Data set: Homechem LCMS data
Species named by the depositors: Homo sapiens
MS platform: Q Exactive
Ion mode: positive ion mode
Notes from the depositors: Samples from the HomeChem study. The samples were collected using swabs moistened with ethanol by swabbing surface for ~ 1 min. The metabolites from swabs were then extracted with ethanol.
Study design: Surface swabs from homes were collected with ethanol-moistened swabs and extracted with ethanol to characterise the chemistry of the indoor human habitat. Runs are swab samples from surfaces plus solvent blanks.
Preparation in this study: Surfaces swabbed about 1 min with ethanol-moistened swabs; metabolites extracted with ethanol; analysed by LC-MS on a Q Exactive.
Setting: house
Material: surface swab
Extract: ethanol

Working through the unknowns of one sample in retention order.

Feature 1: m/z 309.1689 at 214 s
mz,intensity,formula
309.168,999,precursor
195.102,166,C11H15O3+
99.044,157,C5H7O2+
107.086,129,C8H11+
291.196,118,
109.065,118,C7H9O+
167.071,111,C9H11O3+
123.081,107,C8H11O+
93.070,104,C7H9+
119.086,103,C9H11+
111.081,99,C7H11O+
121.101,97,C9H13+
291.134,94,
109.101,91,C8H13+
Annotation: Tentative composition C17H25O5+. May be an in-source fragment. (p = 0.75)

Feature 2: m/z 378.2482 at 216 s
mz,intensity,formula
119.086,999,C9H11+
83.049,987,C5H7O+
101.060,773,C5H9O2+
343.212,726,C18H31O6+
109.065,394,C7H9O+
125.096,391,C8H13O+
107.086,375,C8H11+
91.055,320,C7H7+
99.044,314,C5H7O2+
95.086,269,C7H11+
81.070,254,C6H9+
93.070,234,C7H9+
85.065,201,C5H9O+
123.081,193,C8H11O+
Annotation: C18H36NO7+; most likely C18H32O7 as [M+NH4]+. No structure assigned. (p = 0.80)

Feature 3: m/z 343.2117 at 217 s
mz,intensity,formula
181.050,999,C9H9O4+
109.065,242,C7H9O+
107.086,189,C8H11+
95.086,176,C7H11+
99.044,175,C5H7O2+
83.049,148,C5H7O+
81.070,140,C6H9+
85.065,133,C5H9O+
125.096,133,C8H13O+
123.080,128,C8H11O+
95.050,111,C6H7O+
93.070,108,C7H9+
119.086,103,C9H11+
149.096,98,C10H13O+
Annotation: Tentative composition C18H31O6+. (p = 0.81)

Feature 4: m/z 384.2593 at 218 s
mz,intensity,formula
117.091,999,C6H13O2+
175.097,881,C8H15O4+
117.055,451,C5H9O3+
175.133,314,C9H19O3+
367.270,202,
89.060,157,C4H9O2+
367.232,123,C17H35O8+
233.139,103,
233.176,75,C12H25O4+
99.081,68,C6H11O+
147.102,62,C7H15O3+
87.044,60,C4H7O2+
115.076,58,C6H11O2+
123.042,54,
Annotation: C17H38NO8+; most likely C17H34O8 as [M+NH4]+. No structure assigned. (p = 0.77)

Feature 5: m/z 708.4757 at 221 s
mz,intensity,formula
89.060,999,C4H9O2+
133.086,483,C6H13O3+
87.044,333,C4H7O2+
177.112,112,C8H17O4+
131.070,59,C6H11O3+
117.091,39,
175.097,35,
129.091,24,
Annotation: C32H70NO15+; most likely C32H66O15 as [M+NH4]+. No structure assigned. Class: Organooxygen compounds. (p = 0.84)

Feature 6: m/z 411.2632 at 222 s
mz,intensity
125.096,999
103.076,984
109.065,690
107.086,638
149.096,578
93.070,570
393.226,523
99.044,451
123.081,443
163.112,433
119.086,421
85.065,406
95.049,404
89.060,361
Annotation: Low-mass fragments fit 163.112 C11H15O+, 149.096 C10H13O+, 125.096 C8H13O+, 123.081 C8H11O+, 119.086 C9H11+, 109.065 C7H9O+, 107.086 C8H11+, 103.076 C5H11O2+, 99.044 C5H7O2+, 95.049 C6H7O+, 93.070 C7H9+, 89.060 C4H9O2+, 85.065 C5H9O+. Formula: undetermined. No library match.

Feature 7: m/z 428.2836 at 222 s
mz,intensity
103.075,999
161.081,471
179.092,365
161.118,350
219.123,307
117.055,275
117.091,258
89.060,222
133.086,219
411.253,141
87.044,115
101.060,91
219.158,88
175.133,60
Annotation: Low-mass fragments fit 161.118 C8H17O3+, 161.081 C7H13O4+, 133.086 C6H13O3+, 117.091 C6H13O2+, 117.055 C5H9O3+, 103.075 C5H11O2+, 101.060 C5H9O2+, 89.060 C4H9O2+, 87.044 C4H7O2+. Formula: undetermined. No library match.

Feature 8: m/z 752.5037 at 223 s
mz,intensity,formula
89.060,999,C4H9O2+
133.086,455,C6H13O3+
87.044,348,C4H7O2+
177.113,94,C8H17O4+
131.071,69,C6H11O3+
175.097,37,
117.091,33,
85.065,22,
Annotation: C34H74NO16+; most likely C34H70O16 as [M+NH4]+. No structure assigned. Class: Organooxygen compounds. (p = 0.82)

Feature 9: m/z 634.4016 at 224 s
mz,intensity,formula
89.060,999,C4H9O2+
133.086,528,C6H13O3+
87.044,380,C4H7O2+
205.108,245,C9H17O5+
117.055,142,C5H9O3+
177.113,136,C8H17O4+
117.091,99,C6H13O2+
249.134,83,C11H21O6+
131.070,74,C6H11O3+
103.039,48,C4H7O3+
85.065,45,C5H9O+
161.081,42,C7H13O4+
175.097,40,C8H15O4+
95.086,40,C7H11+
Annotation: C28H60NO14+; most likely C28H56O14 as [M+NH4]+. No structure assigned. (p = 0.88).
Possible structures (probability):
- CC(C)(C)OC(=O)COCCOCCOCCOCCOCCOCCOCCOCCOCCOCCOCCO as [M+NH4]+ (0.10)
- NCCOCCOCCOCCOCCOCCOCCOCCOCCOCCOCCOCCOCCOCCO as [M+H]+ (0.05)
- C=COCCOCCOCCOCCOCCOCCOCCOCCOCCOCCOCCOCCOCCO as [M+NH4]+ (in silico) (0.05)
- not listed (0.80)

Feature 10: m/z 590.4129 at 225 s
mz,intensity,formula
89.060,999,C4H9O2+
133.086,441,C6H13O3+
177.112,184,C8H17O4+
87.044,159,C4H7O2+
131.070,42,C6H11O3+
323.207,38,
283.175,29,
117.091,27,
175.097,23,
Annotation: C27H60NO12+; most likely C27H56O12 as [M+NH4]+. No structure assigned. Class: Organooxygen compounds. (p = 0.77).
Possible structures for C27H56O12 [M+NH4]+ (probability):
- CC(CO)OCC(C)OCC(C)OCC(C)OCC(C)OCCOCCOCCOCCOCCOCCO (in silico) (0.13)
- CCC(C)COCCOCCOCCOCCOCCOCCOCCOCCOCCOCCOCCO (0.07)
- CCCCCOCCOCCOCCOCCOCCOCCOCCOCCOCCOCCOCCO (0.03)
- not listed (0.77)

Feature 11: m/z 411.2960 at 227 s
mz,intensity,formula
103.075,999,C5H11O2+
125.096,370,C8H13O+
143.107,243,C8H15O2+
107.086,212,C8H11+
139.075,180,C8H11O2+
161.118,166,C8H17O3+
123.081,147,C8H11O+
109.065,143,C7H9O+
99.044,132,C5H7O2+
93.070,118,C7H9+
101.060,115,C5H9O2+
95.049,111,C6H7O+
149.096,107,C10H13O+
119.086,97,C9H11+
Annotation: C20H43O8+; most likely C20H42O8 as [M+H]+. No structure assigned. A better scan would help confirm this. (p = 0.84).
Possible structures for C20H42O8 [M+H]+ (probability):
- CC(O)COC(C)COC(C)COC(C)COC(C)COC(C)COCCO (in silico) (0.05)
- CC(CO)OCC(C)OCC(C)OCC(C)OCC(C)OCC(C)OCCO (in silico) (0.04)
- CCOCC(O)COC(C)COC(C)COC(C)COC(C)COC(C)CO (0.03)
- not listed (0.88)

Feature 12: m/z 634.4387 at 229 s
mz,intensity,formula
89.060,999,C4H9O2+
133.086,552,C6H13O3+
87.044,193,C4H7O2+
177.112,105,C8H17O4+
131.070,56,C6H11O3+
117.091,34,
175.097,27,
221.139,25,
367.233,22,
Annotation: Tentative composition C29H64NO13+. (p = 0.66).
Possible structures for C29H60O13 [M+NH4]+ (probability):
- CC(CO)OCC(C)OCC(C)OCC(C)OCC(C)OCCOCCOCCOCCOCCOCCOCCO (in silico) (0.13)
- CCC(C)COCCOCCOCCOCCOCCOCCOCCOCCOCCOCCOCCOCCO (0.04)
- not listed (0.83)

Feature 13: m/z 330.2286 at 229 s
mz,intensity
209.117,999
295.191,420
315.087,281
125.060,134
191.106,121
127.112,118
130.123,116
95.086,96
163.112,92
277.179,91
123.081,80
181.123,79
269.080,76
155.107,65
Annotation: C17H32NO5+; most likely C17H28O5 as [M+NH4]+. No structure assigned. Some main peaks are unassigned, so the spectrum may be mixed.

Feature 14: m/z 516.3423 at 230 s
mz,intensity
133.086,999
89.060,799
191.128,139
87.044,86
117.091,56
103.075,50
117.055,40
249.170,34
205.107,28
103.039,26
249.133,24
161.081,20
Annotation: Low-mass fragments fit 133.086 C6H13O3+, 117.091 C6H13O2+, 89.060 C4H9O2+, 87.044 C4H7O2+. Formula: undetermined. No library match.

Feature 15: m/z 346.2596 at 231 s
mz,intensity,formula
125.096,999,C8H13O+
311.221,528,C18H31O4+
293.211,452,C18H29O3+
127.112,331,C8H15O+
155.107,324,C9H15O2+
275.201,264,C18H27O2+
85.029,213,C4H5O2+
189.128,199,C13H17O+
123.081,169,C8H11O+
99.044,154,C5H7O2+
165.128,136,C11H17O+
181.122,134,C11H17O2+
107.086,134,C8H11+
151.112,123,C10H15O+
Annotation: C18H36NO5+; most likely C18H32O5 as [M+NH4]+. No structure assigned. (p = 0.88)

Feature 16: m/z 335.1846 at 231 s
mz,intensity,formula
335.184,999,precursor
277.144,192,
125.096,127,C8H13O+
123.081,125,C8H11O+
151.076,116,C9H11O2+
149.096,101,C10H13O+
107.086,89,C8H11+
109.065,75,C7H9O+
135.081,73,C9H11O+
317.212,70,
95.086,69,C7H11+
317.175,69,
167.071,64,C9H11O3+
93.070,61,C7H9+
Annotation: Tentative composition C17H28NaO5+. A better scan would help confirm this. (p = 0.75)

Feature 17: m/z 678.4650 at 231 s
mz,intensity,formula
89.060,999,C4H9O2+
133.086,442,C6H13O3+
87.044,246,C4H7O2+
177.112,117,C8H17O4+
131.070,50,C6H11O3+
117.091,41,C6H13O2+
175.097,33,
Annotation: C31H68NO14+; most likely C31H64O14 as [M+NH4]+. No structure assigned. Class: Organooxygen compounds. A better scan would help confirm this. (p = 0.86)

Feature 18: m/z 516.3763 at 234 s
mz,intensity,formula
133.086,999,C6H13O3+
89.060,685,C4H9O2+
191.128,128,C9H19O4+
87.044,52,C4H7O2+
249.170,35,
117.091,31,
103.075,29,
Annotation: Tentative composition C24H54NO10+. Class: Organooxygen compounds. (p = 0.75).
Possible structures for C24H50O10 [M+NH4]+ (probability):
- CC(CO)OCC(C)OCC(C)OCC(C)OCC(C)OCC(C)OCCOCCOCCO (in silico) (0.15)
- not listed (0.85)

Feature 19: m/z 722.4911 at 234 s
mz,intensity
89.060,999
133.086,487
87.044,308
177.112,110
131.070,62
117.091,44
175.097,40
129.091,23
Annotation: Low-mass fragments fit 133.086 C6H13O3+, 131.070 C6H11O3+, 89.060 C4H9O2+, 87.044 C4H7O2+. Formula: undetermined. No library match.

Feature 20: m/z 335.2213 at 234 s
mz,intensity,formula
335.220,999,precursor
277.178,628,
125.096,235,C8H13O+
317.211,175,C20H29O3+
123.081,140,C8H11O+
107.086,130,C8H11+
95.086,105,C7H11+
109.065,103,C7H9O+
93.070,101,C7H9+
99.044,99,C5H7O2+
151.112,99,C10H15O+
149.096,94,C10H13O+
133.101,89,C10H13+
119.086,86,C9H11+
Annotation: Tentative composition C20H31O4+. A better scan would help confirm this. (p = 0.87)

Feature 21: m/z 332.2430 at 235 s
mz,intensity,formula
125.060,999,C7H9O2+
109.101,837,C8H13+
251.165,650,C15H23O3+
119.086,542,C9H11+
97.065,496,C6H9O+
123.080,493,C8H11O+
109.065,434,C7H9O+
173.117,432,C9H17O3+
212.079,426,
99.044,423,C5H7O2+
83.049,390,C5H7O+
91.054,384,C7H7+
81.070,381,C6H9+
143.071,350,C7H11O3+
Annotation: C17H34NO5+; most likely C17H30O5 as [M+NH4]+. No structure assigned. (p = 0.78).
Possible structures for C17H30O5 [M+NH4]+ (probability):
- CCOC(=O)C=C(C)CCC(O)C1(C)CCC(C(C)(C)O)O1 (0.20)
- not listed (0.80)

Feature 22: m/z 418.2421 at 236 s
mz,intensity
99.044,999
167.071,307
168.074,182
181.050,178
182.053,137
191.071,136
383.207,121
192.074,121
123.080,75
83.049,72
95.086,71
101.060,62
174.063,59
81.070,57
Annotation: Low-mass fragments fit 167.071 C9H11O3+, 123.080 C8H11O+, 101.060 C5H9O2+, 99.044 C5H7O2+, 95.086 C7H11+, 83.049 C5H7O+, 81.070 C6H9+. Formula: undetermined. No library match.

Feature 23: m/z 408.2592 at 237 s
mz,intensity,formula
89.060,999,C4H9O2+
119.086,762,C9H11+
367.180,699,
125.096,667,C8H13O+
107.086,613,C8H11+
95.049,553,C6H7O+
133.086,529,C6H13O3+
111.081,527,C7H11O+
269.107,498,
109.065,465,C7H9O+
99.044,429,C5H7O2+
121.101,415,C9H13+
105.070,413,C8H9+
390.232,404,
Annotation: C19H38NO8+; most likely C19H34O8 as [M+NH4]+. No structure assigned. A better scan would help confirm this. (p = 0.84)

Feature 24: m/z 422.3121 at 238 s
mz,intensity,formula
229.144,999,C12H21O4+
269.175,505,
109.101,443,C8H13+
173.118,425,C9H17O3+
95.086,258,C7H11+
351.254,236,C21H35O4+
93.070,233,C7H9+
277.216,223,C18H29O2+
119.086,203,C9H11+
81.070,192,C6H9+
149.133,159,C11H17+
114.067,143,
111.081,143,C7H11O+
107.086,140,C8H11+
Annotation: Tentatively the lipid MG 18:1;O3 (C21H40O7, [M+NH4]+). (p = 0.70)

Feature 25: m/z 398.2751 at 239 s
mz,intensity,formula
103.075,999,C5H11O2+
189.112,414,C9H17O4+
131.070,266,C6H11O3+
381.249,256,C18H37O8+
161.117,246,C8H17O3+
117.091,243,C6H13O2+
87.044,233,C4H7O2+
101.060,105,C5H9O2+
353.254,94,C17H37O7+
212.165,79,C12H22NO2+
119.086,74,C9H11+
112.076,66,C6H10NO+
247.155,66,
99.044,58,C5H7O2+
Annotation: Tentative composition C18H40NO8+. (p = 0.82)

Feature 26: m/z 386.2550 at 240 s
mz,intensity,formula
351.217,999,C20H31O5+
333.206,502,C20H29O4+
99.044,386,C5H7O2+
315.196,325,C20H27O3+
183.102,319,C10H15O3+
209.117,299,C12H17O3+
293.175,292,C17H25O4+
195.102,262,C11H15O3+
189.128,258,C13H17O+
167.107,251,C10H15O2+
149.096,219,C10H13O+
123.081,206,C8H11O+
107.086,202,C8H11+
101.060,202,C5H9O2+
Annotation: Tentative composition C20H36NO6+. (p = 0.85)

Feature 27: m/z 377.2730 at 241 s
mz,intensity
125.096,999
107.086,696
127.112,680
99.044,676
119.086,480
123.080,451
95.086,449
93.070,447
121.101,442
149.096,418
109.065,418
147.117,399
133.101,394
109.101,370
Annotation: Candidate ion formulas, none certain: C20H41O4S+, score 0.90. Top candidate: [M+H]+ of C20H40O4S. If C20H41O4S+: fragments: 149.096 C10H13O+, 147.117 C11H15+, 133.101 C10H13+, 127.112 C8H15O+, 125.096 C8H13O+, 123.080 C8H11O+, 121.101 C9H13+, 119.086 C9H11+, 109.101 C8H13+, 109.065 C7H9O+, 107.086 C8H11+, 99.044 C5H7O2+, 95.086 C7H11+, 93.070 C7H9+. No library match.

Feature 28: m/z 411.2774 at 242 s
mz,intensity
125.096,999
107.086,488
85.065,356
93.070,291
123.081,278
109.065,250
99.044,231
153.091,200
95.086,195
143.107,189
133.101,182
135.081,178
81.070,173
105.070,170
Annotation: Low-mass fragments fit 143.107 C8H15O2+, 135.081 C9H11O+, 133.101 C10H13+, 125.096 C8H13O+, 123.081 C8H11O+, 109.065 C7H9O+, 107.086 C8H11+, 105.070 C8H9+, 99.044 C5H7O2+, 95.086 C7H11+, 93.070 C7H9+, 85.065 C5H9O+, 81.070 C6H9+. Formula: undetermined. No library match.

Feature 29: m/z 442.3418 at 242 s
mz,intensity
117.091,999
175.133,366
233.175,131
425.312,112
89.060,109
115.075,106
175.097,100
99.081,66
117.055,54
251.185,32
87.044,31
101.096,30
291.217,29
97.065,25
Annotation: Low-mass fragments fit 117.091 C6H13O2+, 117.055 C5H9O3+, 115.075 C6H11O2+, 99.081 C6H11O+, 89.060 C4H9O2+. Formula: undetermined. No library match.
